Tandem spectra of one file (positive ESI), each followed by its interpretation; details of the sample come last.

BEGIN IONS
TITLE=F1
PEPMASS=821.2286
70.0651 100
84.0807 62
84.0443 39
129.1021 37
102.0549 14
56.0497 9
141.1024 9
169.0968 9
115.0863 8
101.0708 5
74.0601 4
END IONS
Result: By mass alone: 169.0968 C8H13N2O2+, 141.1024 C7H13N2O+, 129.1021 C6H13N2O+, 115.0863 C5H11N2O+, 102.0549 C4H8NO2+, 101.0708 C4H9N2O+, 84.0807 C5H10N+, 84.0443 C4H6NO+, 70.0651 C4H8N+, 56.0497 C3H6N+. Often a marker: 84.0807 (lysine or pipecolate immonium), 84.0443 (glutamate or glutamine fragment), 70.0651 (proline immonium); isomers are possible. RT 3.7 min.

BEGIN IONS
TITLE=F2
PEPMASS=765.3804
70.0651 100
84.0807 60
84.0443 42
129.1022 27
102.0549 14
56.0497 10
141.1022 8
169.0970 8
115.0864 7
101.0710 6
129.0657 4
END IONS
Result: By mass alone: 169.0970 C8H13N2O2+, 141.1022 C7H13N2O+, 129.1022 C6H13N2O+, 115.0864 C5H11N2O+, 102.0549 C4H8NO2+, 101.0710 C4H9N2O+, 84.0807 C5H10N+, 84.0443 C4H6NO+, 70.0651 C4H8N+, 56.0497 C3H6N+. Often a marker: 84.0807 (lysine or pipecolate immonium), 84.0443 (glutamate or glutamine fragment), 70.0651 (proline immonium); isomers are possible. RT 3.7 min.

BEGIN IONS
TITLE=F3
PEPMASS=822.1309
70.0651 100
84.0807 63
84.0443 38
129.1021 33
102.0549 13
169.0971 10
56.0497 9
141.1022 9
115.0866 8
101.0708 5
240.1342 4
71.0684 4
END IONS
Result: By mass alone: 169.0971 C8H13N2O2+, 141.1022 C7H13N2O+, 129.1021 C6H13N2O+, 115.0866 C5H11N2O+, 102.0549 C4H8NO2+, 101.0708 C4H9N2O+, 84.0807 C5H10N+, 84.0443 C4H6NO+, 70.0651 C4H8N+, 56.0497 C3H6N+. Often a marker: 84.0807 (lysine or pipecolate immonium), 84.0443 (glutamate or glutamine fragment), 70.0651 (proline immonium); isomers are possible. RT 3.7 min.

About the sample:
Organism or sample type: Mus musculus
Acquired on: Q Exactive
This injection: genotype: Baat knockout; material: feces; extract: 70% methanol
Title: BAAT knockout mouse metabolome
